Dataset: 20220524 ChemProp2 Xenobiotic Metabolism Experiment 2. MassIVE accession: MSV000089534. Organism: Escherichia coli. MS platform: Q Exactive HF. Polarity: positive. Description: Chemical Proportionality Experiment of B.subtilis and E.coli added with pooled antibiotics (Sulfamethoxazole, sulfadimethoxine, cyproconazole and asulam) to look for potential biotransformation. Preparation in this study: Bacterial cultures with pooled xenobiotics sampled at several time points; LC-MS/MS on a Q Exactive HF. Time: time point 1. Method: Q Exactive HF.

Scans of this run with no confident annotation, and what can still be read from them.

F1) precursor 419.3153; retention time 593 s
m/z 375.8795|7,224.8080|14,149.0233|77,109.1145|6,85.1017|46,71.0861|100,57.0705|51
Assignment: Ion C26H43O4+, likely [M+H]+ of C26H42O4; structure open. Confidence 0.97.
Ranked candidates for C26H42O4 [M+H]+: Diisononyl phthalate, CC(C)CCCCCCOC(=O)c1ccccc1C(=O)OCCCCCCC(C)C 0.30; Bis(3,5,5-trimethylhexyl) phthalate, CC(CCOC(=O)c1ccccc1C(=O)OCCC(C)CC(C)(C)C)CC(C)(C)C 0.05; bis(2,4-dimethylheptyl) benzene-1,2-dicarboxylate, CCCC(C)CC(C)COC(=O)c1ccccc1C(=O)OCC(C)CC(C)CCC 0.03; not listed 0.62
Annotated peaks: 57.0705 C4H9+; 71.0861 C5H11+; 85.1017 C6H13+; 149.0233 C8H5O3+

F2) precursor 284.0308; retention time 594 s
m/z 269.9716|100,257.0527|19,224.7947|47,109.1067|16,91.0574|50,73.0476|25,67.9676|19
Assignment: Likely inorganic or metal-containing ion. A better scan would help confirm this. Confidence 0.63.

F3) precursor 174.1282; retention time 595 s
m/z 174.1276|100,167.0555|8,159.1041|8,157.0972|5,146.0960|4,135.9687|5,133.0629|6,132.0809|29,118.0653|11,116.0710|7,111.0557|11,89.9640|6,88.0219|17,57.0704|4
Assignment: Ion C12H16N+, likely [M+H]+ of C12H15N; structure open.

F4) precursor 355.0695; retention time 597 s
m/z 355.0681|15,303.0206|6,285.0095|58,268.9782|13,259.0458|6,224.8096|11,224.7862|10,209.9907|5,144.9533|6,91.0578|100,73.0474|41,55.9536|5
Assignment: Likely siloxane background ion. Confidence 0.95.

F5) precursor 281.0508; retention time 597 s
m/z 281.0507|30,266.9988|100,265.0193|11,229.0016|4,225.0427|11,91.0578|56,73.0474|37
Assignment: Likely siloxane background ion. Confidence 0.95.

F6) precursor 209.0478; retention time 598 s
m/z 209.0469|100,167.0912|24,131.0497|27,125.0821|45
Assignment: Likely inorganic or metal-containing ion. A better scan would help confirm this. Confidence 0.78.

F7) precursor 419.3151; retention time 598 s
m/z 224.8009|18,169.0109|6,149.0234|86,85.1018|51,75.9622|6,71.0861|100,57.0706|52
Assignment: Ion C26H43O4+, likely [M+H]+ of C26H42O4; structure open. Class: Benzene and substituted derivatives. Confidence 0.97.
Ranked candidates for C26H42O4 [M+H]+: Diisononyl phthalate, CC(C)CCCCCCOC(=O)c1ccccc1C(=O)OCCCCCCC(C)C 0.30; Bis(3,5,5-trimethylhexyl) phthalate, CC(CCOC(=O)c1ccccc1C(=O)OCCC(C)CC(C)(C)C)CC(C)(C)C 0.05; bis(2,4-dimethylheptyl) benzene-1,2-dicarboxylate, CCCC(C)CC(C)COC(=O)c1ccccc1C(=O)OCC(C)CC(C)CCC 0.03; not listed 0.62
Annotated peaks: 57.0706 C4H9+; 71.0861 C5H11+; 85.1018 C6H13+; 149.0234 C8H5O3+

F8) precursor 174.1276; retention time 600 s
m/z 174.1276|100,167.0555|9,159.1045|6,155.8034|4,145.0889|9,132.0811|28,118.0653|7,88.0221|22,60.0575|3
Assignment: Tentatively 2,2,4-Trimethyl-1,2-dihydroquinoline, CC1=CC(C)(C)Nc2ccccc21 (C12H15N, [M+H]+). Confidence 0.55.
Ranked candidates for C12H15N [M+H]+: 2,2,4-Trimethyl-1,2-dihydroquinoline, CC1=CC(C)(C)Nc2ccccc21 0.55; not listed 0.45
Annotated peaks: 118.0653 C8H8N+ loss of C4H8; 132.0811 C9H10N+ loss of C3H6; 145.0889 C10H11N+•; 159.1045 C11H13N+•; 174.1276 C12H16N+ precursor
